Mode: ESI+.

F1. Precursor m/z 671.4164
473.2765 = 100 (C25H37N4O5+)
217.1338 = 22 (C13H17N2O+)
120.0809 = 21 (C8H10N+)
245.1286 = 15 (C14H17N2O2+)
376.2235 = 12 (C20H30N3O4+)
279.1704 = 10 (C15H23N2O3+)
98.0600 = 8 (C5H8NO+)
126.0550 = 7 (C6H8NO2+)
86.0966 = 6 (C5H12N+)
360.1922 = 6 (C19H26N3O4+)
195.1128 = 6 (C10H15N2O2+)
342.1814 = 5 (C19H24N3O3+)
263.1381 = 2
Call: [M+H]+ of C35H54N6O7; a weak lead is CC(C)CC(NC(=O)C(Cc1ccccc1)NC(=O)C1CCCN1C(=O)C1CCCN1C(=O)C(NC(=O)C(N)C(C)C)C(C)C)C(=O)O or something close to it. Likely class: Polypeptides. (p = 0.55). RT = 3.4 min.
Chance of each structure for C35H54N6O7 [M+H]+: CC(C)CC(NC(=O)C(Cc1ccccc1)NC(=O)C1CCCN1C(=O)C1CCCN1C(=O)C(NC(=O)C(N)C(C)C)C(C)C)C(=O)O (55%); CCC(C)C(NC(=O)C(Cc1ccccc1)NC(=O)C1CCCN1C(=O)C1CCCN1C(=O)C(NC(=O)C(N)C(C)C)C(C)C)C(=O)O (in silico) (5%); something else (40%)

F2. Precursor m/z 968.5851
473.2770 = 100
298.1753 = 28
197.1285 = 21 (C10H17N2O2+)
169.1336 = 20 (C9H17N2O+)
397.2462 = 20
217.1339 = 19 (C13H17N2O+)
199.1079 = 19 (C9H15N2O3+)
376.2238 = 14
120.0806 = 14 (C8H10N+)
496.3129 = 13
279.1707 = 12 (C15H23N2O3+)
245.1293 = 12 (C14H17N2O2+)
296.1969 = 7 (C15H26N3O3+)
360.1931 = 6
Call: [M+H]+ of C49H77N9O11; a weak lead is CC(C)CC(NC(=O)C(Cc1ccccc1)NC(=O)C1CCCN1C(=O)C1CCCN1C(=O)C(NC(=O)C(NC(=O)C(NC(=O)C1CCCN1C(=O)C(N)C(C)O)C(C)C)C(C)C)C(C)C)C(=O)O or something close to it. Likely class: Polypeptides. (p = 0.51). RT = 3.4 min.
Chance of each structure for C49H77N9O11 [M+H]+: CC(C)CC(NC(=O)C(Cc1ccccc1)NC(=O)C1CCCN1C(=O)C1CCCN1C(=O)C(NC(=O)C(NC(=O)C(NC(=O)C1CCCN1C(=O)C(N)C(C)O)C(C)C)C(C)C)C(C)C)C(=O)O (29%); something else (71%)

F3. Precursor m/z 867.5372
473.2762 = 100
197.1285 = 51 (C10H17N2O2+)
169.1335 = 29 (C9H17N2O+)
296.1963 = 28 (C15H26N3O3+)
217.1337 = 22 (C13H17N2O+)
120.0809 = 20 (C8H10N+)
245.1281 = 14 (C14H17N2O2+)
376.2238 = 14
279.1705 = 12 (C15H23N2O3+)
395.2649 = 7
360.1918 = 7 (C19H26N3O4+)
126.0549 = 6 (C6H8NO2+)
867.5246 = 6 (precursor)
195.1128 = 6 (C10H15N2O2+)
Call: Tentative composition C45H71N8O9+. (p = 0.66). RT = 3.4 min

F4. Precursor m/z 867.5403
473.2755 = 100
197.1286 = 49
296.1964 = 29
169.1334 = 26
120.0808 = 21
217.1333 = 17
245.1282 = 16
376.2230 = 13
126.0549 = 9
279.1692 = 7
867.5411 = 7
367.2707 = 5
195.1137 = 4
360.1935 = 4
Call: Small ions: 169.1334 C9H17N2O+, 126.0549 C6H8NO2+, 120.0808 C8H10N+. RT = 3.4 min

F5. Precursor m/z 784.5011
473.2762 = 100 (C25H37N4O5+)
217.1339 = 26 (C13H17N2O+)
120.0808 = 24 (C8H10N+)
245.1284 = 17 (C14H17N2O2+)
376.2232 = 16
213.1602 = 11 (C11H21N2O2+)
185.1653 = 11 (C10H21N2O+)
279.1704 = 10 (C15H23N2O3+)
360.1909 = 9 (C19H26N3O4+)
98.0601 = 8 (C5H8NO+)
86.0964 = 8 (C5H12N+)
586.3600 = 8 (C31H48N5O6+)
126.0549 = 7 (C6H8NO2+)
572.3428 = 5 (C30H46N5O6+)
Call: Ion C41H66N7O8+, likely [M+H]+ of C41H65N7O8; structure open. (p = 0.75). RT = 3.5 min

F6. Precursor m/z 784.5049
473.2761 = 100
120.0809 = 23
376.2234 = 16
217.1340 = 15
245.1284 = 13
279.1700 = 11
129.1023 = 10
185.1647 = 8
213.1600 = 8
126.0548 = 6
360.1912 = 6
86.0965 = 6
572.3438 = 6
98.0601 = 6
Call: Small ions: 129.1023 C6H13N2O+, 126.0548 C6H8NO2+, 120.0809 C8H10N+, 98.0601 C5H8NO+, 86.0965 C5H12N+. RT = 3.5 min

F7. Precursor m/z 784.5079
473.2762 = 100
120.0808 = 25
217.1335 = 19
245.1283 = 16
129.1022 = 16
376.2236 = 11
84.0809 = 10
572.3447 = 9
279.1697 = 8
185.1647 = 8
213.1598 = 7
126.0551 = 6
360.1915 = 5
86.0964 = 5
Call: Small ions: 129.1022 C6H13N2O+, 126.0551 C6H8NO2+, 120.0808 C8H10N+, 86.0964 C5H12N+, 84.0809 C5H10N+. RT = 3.5 min

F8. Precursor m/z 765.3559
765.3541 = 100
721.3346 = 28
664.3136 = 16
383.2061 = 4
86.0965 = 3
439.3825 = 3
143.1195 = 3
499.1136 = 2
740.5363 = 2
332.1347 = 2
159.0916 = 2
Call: Small ions: 159.0916 C10H11N2+, 86.0965 C5H12N+. RT = 3.8 min

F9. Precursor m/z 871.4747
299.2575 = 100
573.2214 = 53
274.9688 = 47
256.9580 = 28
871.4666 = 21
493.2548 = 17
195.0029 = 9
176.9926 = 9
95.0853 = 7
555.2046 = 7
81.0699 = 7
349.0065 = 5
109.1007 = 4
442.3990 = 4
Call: Small ions: 95.0853 C7H11+, 81.0699 C6H9+. RT = 4.1 min

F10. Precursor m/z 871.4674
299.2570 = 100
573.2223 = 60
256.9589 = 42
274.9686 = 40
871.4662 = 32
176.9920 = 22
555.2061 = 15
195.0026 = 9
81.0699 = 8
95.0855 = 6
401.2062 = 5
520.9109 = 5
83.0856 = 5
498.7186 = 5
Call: Small ions: 95.0855 C7H11+, 83.0856 C6H11+, 81.0699 C6H9+. RT = 4.2 min

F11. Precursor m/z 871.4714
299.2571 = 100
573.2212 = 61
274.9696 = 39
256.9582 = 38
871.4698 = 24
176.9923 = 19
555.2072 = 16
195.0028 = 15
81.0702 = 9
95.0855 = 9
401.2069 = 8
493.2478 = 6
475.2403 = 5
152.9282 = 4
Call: Small ions: 95.0855 C7H11+, 81.0702 C6H9+. RT = 4.3 min

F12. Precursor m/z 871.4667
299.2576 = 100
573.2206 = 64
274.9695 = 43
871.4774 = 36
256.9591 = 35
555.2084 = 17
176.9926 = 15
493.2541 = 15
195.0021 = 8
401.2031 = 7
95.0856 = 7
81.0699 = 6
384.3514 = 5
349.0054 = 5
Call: Small ions: 95.0856 C7H11+, 81.0699 C6H9+. RT = 4.3 min

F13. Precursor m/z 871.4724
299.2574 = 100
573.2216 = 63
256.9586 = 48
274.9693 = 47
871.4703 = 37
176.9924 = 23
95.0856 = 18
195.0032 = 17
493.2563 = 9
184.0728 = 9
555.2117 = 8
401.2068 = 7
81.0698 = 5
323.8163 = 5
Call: Small ions: 95.0856 C7H11+, 81.0698 C6H9+. RT = 4.4 min

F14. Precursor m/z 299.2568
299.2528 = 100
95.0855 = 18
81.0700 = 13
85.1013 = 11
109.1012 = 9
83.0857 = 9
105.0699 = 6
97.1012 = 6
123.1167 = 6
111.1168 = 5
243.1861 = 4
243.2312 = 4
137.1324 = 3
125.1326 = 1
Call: Small ions: 137.1324 C10H17+, 125.1326 C9H17+, 123.1167 C9H15+, 111.1168 C8H15+, 109.1012 C8H13+, 97.1012 C7H13+, 95.0855 C7H11+, 85.1013 C6H13+, 83.0857 C6H11+, 81.0700 C6H9+. RT = 4.5 min

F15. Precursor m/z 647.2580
349.0062 = 100
299.2574 = 42 (C18H35O3+)
195.0030 = 26 (C3H9NaO6P+)
176.9922 = 22 (C3H7NaO5P+)
256.9586 = 17 (C3H8NaO8P2+)
330.9951 = 9
647.2610 = 9 (precursor)
95.0854 = 8 (C7H11+)
81.0699 = 7 (C6H9+)
269.0389 = 7
274.9685 = 6 (C3H10NaO9P2+)
83.0857 = 4
109.1013 = 4
85.1013 = 4
Call: Ion C24H50NaO14P2+, likely [M+Na]+ of C24H50O14P2; structure open. Likely class: Glycerophospholipids. (p = 0.80). RT = 4.5 min.
Chance of each structure for C24H50O14P2 [M+Na]+: CCC(C)CCCCCCCCCCC(=O)OCC(O)COP(=O)(O)OCC(O)COP(=O)(O)OCC(O)CO (in silico) (14%); CCCCCCCCCCCCCCC(=O)OCC(O)COP(=O)(O)OCC(O)COP(=O)(O)OCC(O)CO (in silico) (4%); something else (82%)

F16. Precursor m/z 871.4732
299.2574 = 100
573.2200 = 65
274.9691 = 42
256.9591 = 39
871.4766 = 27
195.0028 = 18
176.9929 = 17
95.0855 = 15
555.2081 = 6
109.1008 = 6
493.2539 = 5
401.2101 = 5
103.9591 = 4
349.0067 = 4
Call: Small ions: 109.1008 C8H13+, 95.0855 C7H11+. RT = 4.6 min

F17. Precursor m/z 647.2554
349.0065 = 100 (C6H16NaO11P2+)
299.2576 = 46 (C18H35O3+)
195.0028 = 23 (C3H9NaO6P+)
176.9926 = 18 (C3H7NaO5P+)
256.9588 = 16 (C3H8NaO8P2+)
330.9956 = 8
647.2550 = 8 (precursor)
95.0856 = 7 (C7H11+)
269.0398 = 6 (C6H15NaO8P+)
81.0700 = 5 (C6H9+)
274.9695 = 5 (C3H10NaO9P2+)
85.1013 = 4 (C6H13+)
109.1012 = 4
251.0293 = 4
Call: Ion C24H50NaO14P2+, likely [M+Na]+ of C24H50O14P2; structure open. Likely class: Glycerophospholipids. (p = 0.80). RT = 4.6 min.
Chance of each structure for C24H50O14P2 [M+Na]+: CCC(C)CCCCCCCCCCC(=O)OCC(O)COP(=O)(O)OCC(O)COP(=O)(O)OCC(O)CO (in silico) (14%); CCCCCCCCCCCCCCC(=O)OCC(O)COP(=O)(O)OCC(O)COP(=O)(O)OCC(O)CO (in silico) (4%); something else (82%)

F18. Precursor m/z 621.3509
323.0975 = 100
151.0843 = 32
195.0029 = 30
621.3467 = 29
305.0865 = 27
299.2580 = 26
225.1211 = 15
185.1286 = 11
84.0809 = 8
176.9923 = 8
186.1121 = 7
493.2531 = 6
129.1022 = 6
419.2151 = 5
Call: Small ions: 129.1022 C6H13N2O+, 84.0809 C5H10N+. RT = 4.6 min

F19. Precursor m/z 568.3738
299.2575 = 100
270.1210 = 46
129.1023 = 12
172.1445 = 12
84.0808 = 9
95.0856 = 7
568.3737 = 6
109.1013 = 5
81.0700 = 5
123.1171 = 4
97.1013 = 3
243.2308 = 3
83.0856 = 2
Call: Tentative formulas, best first: C33H50N3O5+ (score 0.20, explains 93%). Small ions: 172.1445 C8H18N3O+, 129.1023 C6H13N2O+, 109.1013 C8H13+, 95.0856 C7H11+, 84.0808 C5H10N+. RT = 4.6 min

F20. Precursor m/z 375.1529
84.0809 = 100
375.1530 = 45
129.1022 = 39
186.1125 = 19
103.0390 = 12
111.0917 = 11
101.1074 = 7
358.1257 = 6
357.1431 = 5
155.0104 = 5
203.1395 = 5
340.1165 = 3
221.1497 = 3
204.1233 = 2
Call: Tentative formulas, best first: C17H24N2NaO6+ (score 0.70, explains 100%). The first would be C17H24N2O6 as [M+Na]+. Under C17H24N2NaO6+: fragment formulas: 358.1257 C17H21NNaO6+, 357.1431 C17H22N2NaO5+, 203.1395 C9H19N2O3+, 186.1125 C9H16NO3+, 129.1022 C6H13N2O+, 111.0917 C6H11N2+, 103.0390 C4H7O3+, 101.1074 C5H13N2+, 84.0809 C5H10N+. RT = 4.6 min

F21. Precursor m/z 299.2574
299.2576 = 100 (precursor)
95.0856 = 19 (C7H11+)
81.0701 = 17 (C6H9+)
85.1013 = 15 (C6H13+)
109.1013 = 11 (C8H13+)
83.0857 = 9 (C6H11+)
123.1168 = 7 (C9H15+)
97.1012 = 7 (C7H13+)
243.2321 = 6 (C15H31O2+ (loss of C3H4O))
111.1170 = 5 (C8H15+)
127.0389 = 5
98.9843 = 5
137.1327 = 4 (C10H17+)
109.0283 = 3
Call: Tentatively the lipid MG 15:0 (C18H36O4, [M+H-H2O]+). (p = 0.62). RT = 4.6 min

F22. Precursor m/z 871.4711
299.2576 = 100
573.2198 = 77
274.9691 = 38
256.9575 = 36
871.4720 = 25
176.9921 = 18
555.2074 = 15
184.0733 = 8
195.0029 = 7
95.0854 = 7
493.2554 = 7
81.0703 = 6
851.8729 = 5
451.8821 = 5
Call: Small ions: 95.0854 C7H11+, 81.0703 C6H9+. RT = 4.6 min

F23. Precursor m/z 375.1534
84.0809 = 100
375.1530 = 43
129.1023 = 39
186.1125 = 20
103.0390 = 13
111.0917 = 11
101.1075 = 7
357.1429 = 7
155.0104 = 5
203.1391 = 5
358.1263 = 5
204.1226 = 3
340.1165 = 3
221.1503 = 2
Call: Tentative formulas, best first: C17H24N2NaO6+ (score 0.25, explains 100%). Small ions: 129.1023 C6H13N2O+, 111.0917 C6H11N2+, 103.0390 C4H7O3+, 101.1075 C5H13N2+, 84.0809 C5H10N+. RT = 4.7 min

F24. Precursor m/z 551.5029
551.5034 = 100 (precursor)
95.0856 = 51 (C7H11+)
81.0701 = 33 (C6H9+)
109.1013 = 27 (C8H13+)
83.0856 = 23 (C6H11+)
97.1013 = 18 (C7H13+)
123.1166 = 13 (C9H15+)
85.1014 = 13 (C6H13+)
111.1167 = 10 (C8H15+)
137.1326 = 8 (C10H17+)
447.3454 = 3
151.1480 = 2 (C11H19+)
165.1631 = 2 (C12H21+)
338.6848 = 2
Call: Tentative composition C35H67O4+. (p = 0.70). RT = 4.7 min

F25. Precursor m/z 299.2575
299.2577 = 100 (precursor)
95.0856 = 21 (C7H11+)
81.0701 = 16 (C6H9+)
85.1013 = 16 (C6H13+)
109.1013 = 10 (C8H13+)
83.0857 = 10 (C6H11+)
97.1014 = 7 (C7H13+)
123.1168 = 6 (C9H15+)
243.2315 = 5 (C15H31O2+ (loss of C3H4O))
111.1169 = 5 (C8H15+)
137.1325 = 4 (C10H17+)
258.2793 = 3
127.0389 = 2
151.1479 = 2 (C11H19+)
Call: Tentatively the lipid MG 15:0 (C18H36O4, [M+H-H2O]+). (p = 0.62). RT = 4.7 min

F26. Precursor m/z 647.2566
349.0064 = 100
299.2578 = 75 (C18H35O3+)
647.2571 = 64 (precursor)
176.9924 = 40 (C3H7NaO5P+)
195.0029 = 35 (C3H9NaO6P+)
256.9587 = 32 (C3H8NaO8P2+)
330.9957 = 25
269.0395 = 18
493.2541 = 14 (C21H43NaO9P+)
95.0855 = 8 (C7H11+)
81.0700 = 8 (C6H9+)
251.0302 = 7 (C6H13NaO7P+)
629.2498 = 6
274.9695 = 6 (C3H10NaO9P2+)
Call: Ion C24H50NaO14P2+, likely [M+Na]+ of C24H50O14P2; structure open. (p = 0.79). RT = 4.7 min.
Chance of each structure for C24H50O14P2 [M+Na]+: CCC(C)CCCCCCCCCCC(=O)OCC(O)COP(=O)(O)OCC(O)COP(=O)(O)OCC(O)CO (in silico) (14%); CCCCCCCCCCCCCCC(=O)OCC(O)COP(=O)(O)OCC(O)COP(=O)(O)OCC(O)CO (in silico) (4%); something else (82%)

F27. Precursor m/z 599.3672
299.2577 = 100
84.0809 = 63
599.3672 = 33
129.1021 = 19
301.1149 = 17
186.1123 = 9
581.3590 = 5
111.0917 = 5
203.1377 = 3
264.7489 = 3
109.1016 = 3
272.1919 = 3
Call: Tentative formulas, best first: C34H51N2O7+ (score 0.14, explains 88%). Small ions: 129.1021 C6H13N2O+, 84.0809 C5H10N+. RT = 4.7 min

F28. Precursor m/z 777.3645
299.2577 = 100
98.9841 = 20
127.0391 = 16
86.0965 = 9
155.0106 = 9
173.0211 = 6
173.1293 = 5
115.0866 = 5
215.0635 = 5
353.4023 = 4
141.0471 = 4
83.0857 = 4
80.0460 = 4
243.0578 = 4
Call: Small ions: 127.0391 C6H7O3+, 86.0965 C5H12N+. RT = 4.7 min

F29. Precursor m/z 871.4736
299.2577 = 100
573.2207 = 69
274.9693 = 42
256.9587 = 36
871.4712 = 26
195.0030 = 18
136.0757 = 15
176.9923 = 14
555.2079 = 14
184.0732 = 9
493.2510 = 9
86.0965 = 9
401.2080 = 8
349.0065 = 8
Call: Small ions: 136.0757 C8H10NO+, 86.0965 C5H12N+. RT = 4.8 min

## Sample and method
Organism: Bacillus subtilis
Mass spectrometer: Q-Exactive
Study design: LC-MS/MS data from Bacillus subtilis cultures used as test data for an MZmine and GNPS tutorial. The design compares a wild type with a surfactin (srf) knockout and a post-interaction sample.
Project: SystemWide MS course MZmine-GNPS tutorial Test Data
MassIVE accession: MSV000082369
